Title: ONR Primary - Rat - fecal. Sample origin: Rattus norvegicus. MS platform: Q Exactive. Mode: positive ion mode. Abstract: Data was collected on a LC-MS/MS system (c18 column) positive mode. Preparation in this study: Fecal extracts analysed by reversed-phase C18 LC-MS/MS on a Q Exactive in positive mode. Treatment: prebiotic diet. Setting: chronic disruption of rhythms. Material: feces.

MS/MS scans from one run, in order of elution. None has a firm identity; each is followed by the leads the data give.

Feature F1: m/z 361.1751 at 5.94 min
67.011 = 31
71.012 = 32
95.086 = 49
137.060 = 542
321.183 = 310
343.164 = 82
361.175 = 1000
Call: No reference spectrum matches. Candidate ion formulas, none certain: C19H25N2O5+ 0.79. The first would be C19H24N2O5 as [M+H]+. Assuming C19H25N2O5+: assigned ions: 343.164 C19H23N2O4+, 137.060 C8H9O2+, 95.086 C7H11+, 71.012 C3H3O2+.

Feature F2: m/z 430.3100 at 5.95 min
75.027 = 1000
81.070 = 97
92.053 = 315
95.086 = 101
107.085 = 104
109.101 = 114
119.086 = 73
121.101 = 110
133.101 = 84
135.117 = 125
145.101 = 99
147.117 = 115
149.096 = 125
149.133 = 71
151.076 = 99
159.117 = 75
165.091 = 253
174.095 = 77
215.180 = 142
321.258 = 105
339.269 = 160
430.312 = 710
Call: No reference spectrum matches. Candidate ion formulas, none certain: C22H44N3O3S+ 0.13. Low-mass fragments fit 159.117 C12H15+, 149.133 C11H17+, 149.096 C10H13O+, 147.117 C11H15+, 145.101 C11H13+, 135.117 C10H15+, 133.101 C10H13+, 121.101 C9H13+, 119.086 C9H11+, 109.101 C8H13+, 107.085 C8H11+, 95.086 C7H11+, 81.070 C6H9+.

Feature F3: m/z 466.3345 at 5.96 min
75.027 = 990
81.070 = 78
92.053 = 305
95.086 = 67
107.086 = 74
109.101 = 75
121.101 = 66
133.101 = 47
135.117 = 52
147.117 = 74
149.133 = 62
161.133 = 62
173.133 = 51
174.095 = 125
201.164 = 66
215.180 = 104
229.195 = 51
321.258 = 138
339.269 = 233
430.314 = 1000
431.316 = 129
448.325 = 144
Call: [M+H]+ of C27H47NO3S; a weak lead is CSCCNC(=O)CCC(C)C1CCC2C3CCC4CC(O)CCC4(C)C3CC(O)C12C or something close to it. Estimated probability 0.52.
Fragment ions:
m/z 75.027 C3H7S+
m/z 81.070 C6H9+
m/z 92.053 C3H10NS+
m/z 95.086 C7H11+
m/z 107.086 C8H11+
m/z 109.101 C8H13+
m/z 121.101 C9H13+
m/z 133.101 C10H13+
m/z 135.117 C10H15+
m/z 147.117 C11H15+
m/z 149.133 C11H17+
m/z 161.133 C12H17+
m/z 173.133 C13H17+
m/z 174.095 C8H16NOS+
m/z 201.164 C15H21+
m/z 215.180 C16H23+
m/z 229.195 C17H25+
m/z 321.258 C24H33+
m/z 339.269 C24H35O+
m/z 430.314 C27H44NOS+ (loss of 2 H2O)
m/z 448.325 C27H46NO2S+ (loss of H2O)
Candidates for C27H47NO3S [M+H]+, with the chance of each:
CSCCNC(=O)CCC(C)C1CCC2C3CCC4CC(O)CCC4(C)C3CC(O)C12C, p=0.30
CSCCNC(=O)CCC(C)C1CCC2C3C(O)CC4CC(O)CCC4(C)C3CCC12C, p=0.19
none of these, p=0.51

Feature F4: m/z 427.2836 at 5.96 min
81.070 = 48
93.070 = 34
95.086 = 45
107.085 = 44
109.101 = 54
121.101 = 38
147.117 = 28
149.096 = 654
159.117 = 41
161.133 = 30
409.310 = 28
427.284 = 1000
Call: Ion formula probably C27H39O4+. Estimated probability 0.73.
Fragment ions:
m/z 81.070 C6H9+
m/z 93.070 C7H9+
m/z 95.086 C7H11+
m/z 107.085 C8H11+
m/z 109.101 C8H13+
m/z 121.101 C9H13+
m/z 147.117 C11H15+
m/z 149.096 C10H13O+
m/z 159.117 C12H15+
m/z 161.133 C12H17+
m/z 427.284 C27H39O4+ precursor

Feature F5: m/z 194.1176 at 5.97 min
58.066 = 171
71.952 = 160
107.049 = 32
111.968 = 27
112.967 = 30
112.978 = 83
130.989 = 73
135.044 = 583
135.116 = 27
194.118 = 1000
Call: Likely formula C11H16NO2 ([M]+, ion C11H16NO2+). Estimated probability 0.81.
Fragment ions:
m/z 58.066 C3H8N+
m/z 107.049 C7H7O+ (loss of C4H9NO)
m/z 135.044 C8H7O2+ (loss of C3H9N)
m/z 135.116 C10H15+ (loss of CHNO2)
m/z 194.118 C11H16NO2+ precursor
Candidates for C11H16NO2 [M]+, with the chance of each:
(4-carboxyphenyl)methyl-trimethylazanium, C[N+](C)(C)Cc1ccc(C(=O)O)cc1, p=0.48
(3-carboxyphenyl)methyl-trimethylazanium, C[N+](C)(C)Cc1cccc(C(=O)O)c1, p=0.03
none of these, p=0.49

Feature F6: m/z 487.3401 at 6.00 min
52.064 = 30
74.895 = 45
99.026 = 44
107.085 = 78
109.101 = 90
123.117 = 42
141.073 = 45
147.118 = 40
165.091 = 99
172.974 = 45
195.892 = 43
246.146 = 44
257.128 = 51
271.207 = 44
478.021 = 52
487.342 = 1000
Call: Ion formula probably C28H48NaO5+. This ion alone may not settle the call.

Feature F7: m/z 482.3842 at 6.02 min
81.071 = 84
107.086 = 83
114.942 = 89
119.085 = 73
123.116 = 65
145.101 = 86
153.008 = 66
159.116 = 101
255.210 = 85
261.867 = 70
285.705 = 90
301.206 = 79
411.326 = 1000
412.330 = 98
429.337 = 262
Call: [M+NH4]+ of C28H48O5; a weak lead is CC(CCCC(C)C1CCC2C3C(O)CC4CC(O)CCC4(C)C3CC(O)C12C)CC(=O)O or something close to it. Class: Steroids and steroid derivatives. Estimated probability 0.51.
Fragment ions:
m/z 81.071 C6H9+
m/z 107.086 C8H11+
m/z 119.085 C9H11+
m/z 123.116 C9H15+
m/z 145.101 C11H13+
m/z 159.116 C12H15+
m/z 255.210 C19H27+
m/z 411.326 C28H43O2+ (loss of H9NO3)
m/z 429.337 C28H45O3+ (loss of 2 H2O + NH3)
Candidates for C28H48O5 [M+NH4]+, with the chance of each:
CC(CCC(C)C1CCC2C3C(O)CC4CC(O)CCC4(C)C3CC(O)C12C)C(C)C(=O)O, p=0.06
CCCCC1(O)CC2CC(O)CCC2(C)C2CC(O)C3(C)C(C(C)CCC(=O)O)CCC3C21, p=0.05
CC(CCCC(C)C1CCC2C3C(O)CC4CC(O)CCC4(C)C3CC(O)C12C)CC(=O)O, p=0.03
none of these, p=0.86

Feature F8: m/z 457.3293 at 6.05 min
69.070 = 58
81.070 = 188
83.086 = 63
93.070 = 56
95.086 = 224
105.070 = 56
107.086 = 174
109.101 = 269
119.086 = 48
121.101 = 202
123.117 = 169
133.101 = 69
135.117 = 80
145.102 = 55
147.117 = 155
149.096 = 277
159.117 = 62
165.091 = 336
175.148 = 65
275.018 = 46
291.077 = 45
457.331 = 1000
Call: Ion formula probably C29H45O4+. A better scan would help confirm this. Estimated probability 0.69.
Fragment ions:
m/z 69.070 C5H9+
m/z 81.070 C6H9+
m/z 83.086 C6H11+
m/z 93.070 C7H9+
m/z 95.086 C7H11+
m/z 105.070 C8H9+
m/z 107.086 C8H11+
m/z 109.101 C8H13+
m/z 119.086 C9H11+
m/z 121.101 C9H13+
m/z 123.117 C9H15+
m/z 133.101 C10H13+
m/z 135.117 C10H15+
m/z 145.102 C11H13+
m/z 147.117 C11H15+
m/z 149.096 C10H13O+
m/z 159.117 C12H15+
m/z 165.091 C10H13O2+
m/z 175.148 C13H19+
m/z 457.331 C29H45O4+ precursor
